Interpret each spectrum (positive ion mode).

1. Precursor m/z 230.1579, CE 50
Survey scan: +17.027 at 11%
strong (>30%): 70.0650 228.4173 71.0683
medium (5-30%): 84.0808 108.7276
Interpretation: The ion is C11H21N2O3+. What was isolated is the M+1 isotope of that ion. RT 16.5 min.

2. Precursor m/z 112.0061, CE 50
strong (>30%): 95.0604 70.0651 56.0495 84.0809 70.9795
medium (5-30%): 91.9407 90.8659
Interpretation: No confident formula. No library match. RT 16.7 min.

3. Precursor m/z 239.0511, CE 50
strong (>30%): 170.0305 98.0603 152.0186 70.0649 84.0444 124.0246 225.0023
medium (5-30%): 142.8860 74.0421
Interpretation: No confident formula. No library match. The spectrum may be mixed. RT 16.7 min.

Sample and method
Sample origin: Escherichia coli
Acquired on: Thermo Orbitrap Exploris 240
Time: 2 h
Strain: clinical isolate
Material: culture supernatant
Dose: 4x MIC
Title: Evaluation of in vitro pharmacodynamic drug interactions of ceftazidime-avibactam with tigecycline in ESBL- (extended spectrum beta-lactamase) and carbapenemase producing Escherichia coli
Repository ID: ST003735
